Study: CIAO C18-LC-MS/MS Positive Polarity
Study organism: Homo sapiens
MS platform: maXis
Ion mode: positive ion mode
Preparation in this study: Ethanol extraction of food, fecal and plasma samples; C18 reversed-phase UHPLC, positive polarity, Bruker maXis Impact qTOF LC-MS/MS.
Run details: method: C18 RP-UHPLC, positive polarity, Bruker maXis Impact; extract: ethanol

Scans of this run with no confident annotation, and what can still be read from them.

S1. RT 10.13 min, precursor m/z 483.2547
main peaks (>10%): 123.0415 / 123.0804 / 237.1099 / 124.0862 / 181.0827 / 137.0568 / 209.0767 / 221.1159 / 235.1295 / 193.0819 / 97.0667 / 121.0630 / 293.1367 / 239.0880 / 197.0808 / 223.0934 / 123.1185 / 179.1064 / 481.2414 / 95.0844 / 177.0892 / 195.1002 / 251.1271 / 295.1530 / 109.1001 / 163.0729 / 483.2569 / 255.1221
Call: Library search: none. No formula scored well. By mass alone: 124.0862 C6H10N3+.

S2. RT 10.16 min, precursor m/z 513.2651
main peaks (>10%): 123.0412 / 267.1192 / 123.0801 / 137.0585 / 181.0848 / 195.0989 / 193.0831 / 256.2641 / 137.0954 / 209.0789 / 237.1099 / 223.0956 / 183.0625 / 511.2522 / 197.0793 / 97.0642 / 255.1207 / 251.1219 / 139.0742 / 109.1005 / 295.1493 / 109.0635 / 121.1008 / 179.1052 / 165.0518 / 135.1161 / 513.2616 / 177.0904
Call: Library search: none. No formula scored well. By mass alone: 135.1161 C10H15+, 109.1005 C8H13+, 97.0642 C6H9O+.

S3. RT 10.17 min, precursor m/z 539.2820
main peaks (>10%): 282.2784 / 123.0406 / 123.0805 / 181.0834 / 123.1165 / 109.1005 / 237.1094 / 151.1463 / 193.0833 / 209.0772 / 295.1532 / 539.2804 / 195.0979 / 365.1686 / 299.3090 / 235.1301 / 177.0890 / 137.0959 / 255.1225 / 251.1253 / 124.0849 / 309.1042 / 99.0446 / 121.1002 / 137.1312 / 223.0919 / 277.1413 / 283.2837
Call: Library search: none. No formula scored well. By mass alone: 137.0959 C9H13O+, 123.1165 C9H15+, 109.1005 C8H13+.

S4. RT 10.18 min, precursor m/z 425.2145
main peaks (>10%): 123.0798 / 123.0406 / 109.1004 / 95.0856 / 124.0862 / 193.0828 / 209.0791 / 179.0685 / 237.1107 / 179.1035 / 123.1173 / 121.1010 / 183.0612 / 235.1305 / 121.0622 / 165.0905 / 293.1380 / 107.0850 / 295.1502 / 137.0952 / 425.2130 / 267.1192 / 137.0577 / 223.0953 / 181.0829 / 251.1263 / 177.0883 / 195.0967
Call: Ion C20H34NaO8+, likely [M+Na]+ of C20H34O8; structure open. A better scan would help confirm this. Confidence 0.82.
Peak assignments: m/z 95.0856 C7H11+ | m/z 107.0850 C8H11+ | m/z 109.1004 C8H13+ | m/z 121.0622 C6H10NaO+ | m/z 123.1173 C9H15+ | m/z 137.0952 C9H13O+ | m/z 165.0905 C10H13O2+ | m/z 177.0883 C9H14NaO2+ | m/z 179.0685 C8H12NaO3+ | m/z 179.1035 C9H16NaO2+ | m/z 193.0828 C9H14NaO3+ | m/z 223.0953 C12H15O4+ | m/z 235.1305 C12H20NaO3+ | m/z 267.1192 C12H20NaO5+ | m/z 295.1502 C14H24NaO5+ | m/z 425.2130 C20H34NaO8+ (precursor)

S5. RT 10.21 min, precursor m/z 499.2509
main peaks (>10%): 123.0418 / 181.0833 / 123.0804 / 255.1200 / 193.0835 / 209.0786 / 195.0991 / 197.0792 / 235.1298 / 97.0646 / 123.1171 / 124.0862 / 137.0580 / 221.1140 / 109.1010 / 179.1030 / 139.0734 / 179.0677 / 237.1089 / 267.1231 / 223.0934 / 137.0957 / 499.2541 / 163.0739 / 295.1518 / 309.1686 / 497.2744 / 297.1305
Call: Tentative composition C23H40NaO10+. Confidence 0.56.
Peak assignments: m/z 97.0646 C6H9O+ | m/z 109.1010 C8H13+ | m/z 123.1171 C9H15+ | m/z 137.0957 C9H13O+ | m/z 139.0734 C6H12NaO2+ | m/z 179.0677 C8H12NaO3+ | m/z 179.1030 C9H16NaO2+ | m/z 193.0835 C9H14NaO3+ | m/z 221.1140 C11H18NaO3+ | m/z 223.0934 C10H16NaO4+ | m/z 235.1298 C12H20NaO3+ | m/z 267.1231 C14H19O5+ | m/z 295.1518 C14H24NaO5+ | m/z 297.1305 C13H22NaO6+ | m/z 309.1686 C17H25O5+ | m/z 499.2541 C23H40NaO10+ (precursor)

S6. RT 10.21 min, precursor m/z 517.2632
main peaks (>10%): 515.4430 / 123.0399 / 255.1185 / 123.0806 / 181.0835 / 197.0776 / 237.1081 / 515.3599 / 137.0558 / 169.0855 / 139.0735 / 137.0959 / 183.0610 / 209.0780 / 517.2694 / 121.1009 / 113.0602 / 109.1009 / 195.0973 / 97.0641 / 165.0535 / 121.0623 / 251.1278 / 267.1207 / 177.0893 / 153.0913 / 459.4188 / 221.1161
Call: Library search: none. No formula scored well. By mass alone: 153.0913 C9H13O2+, 137.0959 C9H13O+, 109.1009 C8H13+.

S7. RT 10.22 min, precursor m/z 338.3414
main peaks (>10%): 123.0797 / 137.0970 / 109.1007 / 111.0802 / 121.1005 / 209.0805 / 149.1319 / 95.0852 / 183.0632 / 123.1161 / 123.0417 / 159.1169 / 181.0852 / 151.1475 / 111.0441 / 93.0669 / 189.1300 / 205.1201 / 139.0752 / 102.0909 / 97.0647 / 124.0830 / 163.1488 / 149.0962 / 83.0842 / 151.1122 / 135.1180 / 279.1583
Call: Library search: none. No formula scored well. By mass alone: 151.1475 C11H19+, 123.1161 C9H15+, 111.0802 C7H11O+, 111.0441 C6H7O2+, 109.1007 C8H13+, 102.0909 C5H12NO+, 97.0647 C6H9O+, 95.0852 C7H11+.

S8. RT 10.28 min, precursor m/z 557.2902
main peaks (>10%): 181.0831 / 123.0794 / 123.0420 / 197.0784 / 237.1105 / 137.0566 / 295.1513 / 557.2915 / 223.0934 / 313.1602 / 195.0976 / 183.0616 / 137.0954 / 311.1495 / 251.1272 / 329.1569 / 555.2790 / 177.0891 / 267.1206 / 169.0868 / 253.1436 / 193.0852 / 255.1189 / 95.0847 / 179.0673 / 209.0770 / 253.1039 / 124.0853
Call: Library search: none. No formula scored well.

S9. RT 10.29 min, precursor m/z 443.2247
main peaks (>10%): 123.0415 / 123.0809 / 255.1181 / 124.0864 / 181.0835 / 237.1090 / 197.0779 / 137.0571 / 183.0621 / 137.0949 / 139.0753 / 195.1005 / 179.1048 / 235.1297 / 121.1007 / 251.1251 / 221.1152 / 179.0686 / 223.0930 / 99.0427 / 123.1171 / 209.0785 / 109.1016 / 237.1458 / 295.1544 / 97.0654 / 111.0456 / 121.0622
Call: Ion C20H36NaO9+, likely [M+Na]+ of C20H36O9; structure open. Confidence 0.71.
Peak assignments: m/z 97.0654 C6H9O+ | m/z 109.1016 C8H13+ | m/z 121.0622 C6H10NaO+ | m/z 123.1171 C9H15+ | m/z 137.0949 C9H13O+ | m/z 139.0753 C8H11O2+ | m/z 179.1048 C9H16NaO2+ | m/z 183.0621 C7H12NaO4+ | m/z 221.1152 C11H18NaO3+ | m/z 223.0930 C10H16NaO4+ | m/z 235.1297 C12H20NaO3+ | m/z 237.1458 C12H22NaO3+ | m/z 251.1251 C12H20NaO4+

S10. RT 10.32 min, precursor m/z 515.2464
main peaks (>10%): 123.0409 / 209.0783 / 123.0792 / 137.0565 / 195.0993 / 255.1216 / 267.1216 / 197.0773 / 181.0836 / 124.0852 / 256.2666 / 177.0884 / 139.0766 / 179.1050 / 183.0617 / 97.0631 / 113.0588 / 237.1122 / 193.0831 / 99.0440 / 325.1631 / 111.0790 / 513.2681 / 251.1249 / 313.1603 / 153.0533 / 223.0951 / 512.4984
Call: Tentative composition C21H35N6O9+. This spectrum alone may not be enough to confirm it. Confidence 0.77.
Peak assignments: m/z 99.0440 C5H7O2+ | m/z 113.0588 C6H9O2+ | m/z 153.0533 C6H7N3O2+• | m/z 177.0884 C7H9N6+ | m/z 179.1050 C9H13N3O+• | m/z 193.0831 C7H9N6O+ | m/z 251.1249 C10H15N6O2+ | m/z 267.1216 C14H19O5+ | m/z 325.1631 C17H25O6+

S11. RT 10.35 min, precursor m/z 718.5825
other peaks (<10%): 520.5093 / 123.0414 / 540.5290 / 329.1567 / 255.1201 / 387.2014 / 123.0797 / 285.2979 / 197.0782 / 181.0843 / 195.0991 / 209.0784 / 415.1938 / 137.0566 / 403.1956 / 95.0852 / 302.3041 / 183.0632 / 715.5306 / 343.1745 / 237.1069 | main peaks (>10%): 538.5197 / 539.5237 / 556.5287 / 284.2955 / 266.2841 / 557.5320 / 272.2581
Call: Probably HexCer 34:0;O3, C40H79NO9, as [M+H]+. Confidence 0.76.
Peak assignments: m/z 266.2841 C18H36N+ | m/z 272.2581 C16H34NO2+ | m/z 387.2014 C19H31O8+ | m/z 520.5093 C34H66NO2+ | m/z 538.5197 C34H68NO3+ | m/z 556.5287 C34H70NO4+

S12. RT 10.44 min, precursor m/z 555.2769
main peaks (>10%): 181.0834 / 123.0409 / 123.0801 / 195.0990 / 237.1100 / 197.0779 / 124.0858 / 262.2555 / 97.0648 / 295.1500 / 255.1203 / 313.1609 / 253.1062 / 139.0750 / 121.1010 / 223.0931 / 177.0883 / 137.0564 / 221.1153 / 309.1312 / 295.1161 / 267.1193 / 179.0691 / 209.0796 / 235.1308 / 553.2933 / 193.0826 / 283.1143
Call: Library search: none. Ranked ion formulas (unconfirmed): C26H44NaO11+ 0.26. By mass alone: 97.0648 C6H9O+.

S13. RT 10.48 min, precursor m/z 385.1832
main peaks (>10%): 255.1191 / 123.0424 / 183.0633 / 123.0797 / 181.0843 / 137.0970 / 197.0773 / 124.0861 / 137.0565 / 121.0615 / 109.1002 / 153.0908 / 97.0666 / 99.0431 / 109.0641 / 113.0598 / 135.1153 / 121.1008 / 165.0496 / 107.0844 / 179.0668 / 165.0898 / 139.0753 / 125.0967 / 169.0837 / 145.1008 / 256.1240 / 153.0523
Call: Tentative composition C17H30NaO8+. Another ion of the same compound would help confirm this. Confidence 0.58.
Peak assignments: m/z 99.0431 C5H7O2+ | m/z 107.0844 C8H11+ | m/z 109.0641 C7H9O+ | m/z 109.1002 C8H13+ | m/z 113.0598 C6H9O2+ | m/z 121.0615 C6H10NaO+ | m/z 125.0967 C8H13O+ | m/z 139.0753 C8H11O2+ | m/z 145.1008 C11H13+ | m/z 153.0523 C6H10NaO3+ | m/z 153.0908 C9H13O2+ | m/z 165.0898 C10H13O2+ | m/z 169.0837 C7H14NaO3+ | m/z 179.0668 C8H12NaO3+ | m/z 183.0633 C7H12NaO4+

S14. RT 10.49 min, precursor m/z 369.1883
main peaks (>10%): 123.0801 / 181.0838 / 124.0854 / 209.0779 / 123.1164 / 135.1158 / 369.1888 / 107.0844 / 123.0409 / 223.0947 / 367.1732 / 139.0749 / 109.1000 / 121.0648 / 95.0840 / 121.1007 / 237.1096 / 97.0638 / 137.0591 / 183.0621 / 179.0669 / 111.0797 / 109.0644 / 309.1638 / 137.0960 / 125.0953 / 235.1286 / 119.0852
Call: Tentative composition C17H30NaO7+. Another ion of the same compound would help confirm this. Confidence 0.70.
Peak assignments: m/z 97.0638 C6H9O+ | m/z 107.0844 C8H11+ | m/z 109.0644 C7H9O+ | m/z 109.1000 C8H13+ | m/z 111.0797 C7H11O+ | m/z 119.0852 C9H11+ | m/z 121.0648 C8H9O+ | m/z 123.1164 C9H15+ | m/z 125.0953 C8H13O+ | m/z 135.1158 C10H15+ | m/z 137.0960 C9H13O+ | m/z 139.0749 C8H11O2+ | m/z 179.0669 C8H12NaO3+ | m/z 183.0621 C7H12NaO4+ | m/z 369.1888 C17H30NaO7+ (precursor)

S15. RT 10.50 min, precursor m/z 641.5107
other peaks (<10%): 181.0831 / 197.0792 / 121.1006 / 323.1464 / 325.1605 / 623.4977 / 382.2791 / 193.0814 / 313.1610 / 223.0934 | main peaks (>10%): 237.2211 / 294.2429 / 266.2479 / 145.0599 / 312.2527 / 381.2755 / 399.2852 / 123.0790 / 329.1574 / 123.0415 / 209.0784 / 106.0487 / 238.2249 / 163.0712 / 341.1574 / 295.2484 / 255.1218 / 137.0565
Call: Ion C36H69N2O7+, likely [M+H]+ of C36H68N2O7; structure open. Confidence 0.99.
Peak assignments: m/z 145.0599 C5H9N2O3+ | m/z 163.0712 C5H11N2O4+ | m/z 193.0814 C6H13N2O5+ | m/z 237.2211 C16H29O+ | m/z 266.2479 C17H32NO+ | m/z 294.2429 C18H32NO2+ | m/z 312.2527 C18H34NO3+ | m/z 381.2755 C21H37N2O4+ | m/z 399.2852 C21H39N2O5+ | m/z 623.4977 C36H67N2O6+ loss of H2O
Candidates for C36H68N2O7 [M+H]+, with the chance of each: NAGlySer 15:0/16:0, CCCCCCCCCCCCCCC(=O)OC(CCCCCCCC)CCCCCCC(=O)NCC(=O)NC(CO)C(=O)O, p=0.23 | CC(C)CCCCCCCCCCCC(=O)OC(CCCCCCCCCCC(C)C)CC(=O)NCC(=O)NC(CO)C(=O)O, p=0.18 | Topostin D (D640), CCCCCCCCCCCCCC(CC(=O)NCC(=O)NC(CO)C(=O)O)OC(=O)CCCCCCCCCCCC(C)C, p=0.11 | not listed, p=0.48

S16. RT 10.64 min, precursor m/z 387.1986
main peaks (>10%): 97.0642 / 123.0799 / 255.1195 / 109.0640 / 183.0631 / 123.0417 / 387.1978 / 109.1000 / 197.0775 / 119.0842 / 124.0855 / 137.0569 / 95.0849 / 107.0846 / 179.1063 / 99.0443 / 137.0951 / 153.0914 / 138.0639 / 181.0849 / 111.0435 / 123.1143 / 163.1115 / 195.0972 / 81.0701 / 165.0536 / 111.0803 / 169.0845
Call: Tentative composition C17H32NaO8+. A better scan would help confirm this. Confidence 0.73.
Peak assignments: m/z 81.0701 C6H9+ | m/z 95.0849 C7H11+ | m/z 97.0642 C6H9O+ | m/z 99.0443 C5H7O2+ | m/z 107.0846 C8H11+ | m/z 109.0640 C7H9O+ | m/z 109.1000 C8H13+ | m/z 111.0435 C6H7O2+ | m/z 111.0803 C7H11O+ | m/z 137.0951 C9H13O+ | m/z 153.0914 C9H13O2+ | m/z 163.1115 C11H15O+ | m/z 165.0536 C9H9O3+ | m/z 179.1063 C11H15O2+ | m/z 183.0631 C7H12NaO4+ | m/z 387.1978 C17H32NaO8+ (precursor)

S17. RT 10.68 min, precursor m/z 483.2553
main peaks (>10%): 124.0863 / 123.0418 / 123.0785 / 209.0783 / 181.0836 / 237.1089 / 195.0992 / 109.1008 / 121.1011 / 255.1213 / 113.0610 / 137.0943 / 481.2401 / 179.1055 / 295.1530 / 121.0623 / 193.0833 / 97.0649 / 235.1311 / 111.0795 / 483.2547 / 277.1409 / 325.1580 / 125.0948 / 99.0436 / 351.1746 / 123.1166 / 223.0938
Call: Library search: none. No formula scored well. By mass alone: 124.0863 C6H10N3+, 123.1166 C9H15+, 109.1008 C8H13+, 99.0436 C5H7O2+, 97.0649 C6H9O+.

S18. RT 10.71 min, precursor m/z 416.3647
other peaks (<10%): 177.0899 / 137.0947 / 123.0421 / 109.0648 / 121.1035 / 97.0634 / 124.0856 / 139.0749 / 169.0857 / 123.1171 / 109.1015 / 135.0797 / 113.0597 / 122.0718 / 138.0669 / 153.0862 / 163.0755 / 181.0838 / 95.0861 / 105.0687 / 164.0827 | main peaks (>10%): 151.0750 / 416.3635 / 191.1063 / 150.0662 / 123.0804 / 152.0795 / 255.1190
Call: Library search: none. No formula scored well. By mass alone: 123.1171 C9H15+, 113.0597 C6H9O2+, 109.1015 C8H13+, 109.0648 C7H9O+.

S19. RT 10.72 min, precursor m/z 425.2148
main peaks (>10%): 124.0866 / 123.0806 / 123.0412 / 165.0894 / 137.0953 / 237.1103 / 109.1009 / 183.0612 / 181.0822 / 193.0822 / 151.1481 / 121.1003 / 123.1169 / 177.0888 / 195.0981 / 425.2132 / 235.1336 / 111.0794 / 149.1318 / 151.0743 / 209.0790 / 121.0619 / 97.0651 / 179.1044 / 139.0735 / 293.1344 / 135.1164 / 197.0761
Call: Ion C20H34NaO8+, likely [M+Na]+ of C20H34O8; structure open. A better scan would help confirm this. Confidence 0.84.
Peak assignments: m/z 97.0651 C6H9O+ | m/z 109.1009 C8H13+ | m/z 111.0794 C7H11O+ | m/z 121.0619 C6H10NaO+ | m/z 123.1169 C9H15+ | m/z 135.1164 C10H15+ | m/z 137.0953 C9H13O+ | m/z 139.0735 C6H12NaO2+ | m/z 149.1318 C11H17+ | m/z 151.0743 C9H11O2+ | m/z 151.1481 C11H19+ | m/z 177.0888 C9H14NaO2+ | m/z 179.1044 C9H16NaO2+ | m/z 293.1344 C14H22NaO5+ | m/z 425.2132 C20H34NaO8+ (precursor)
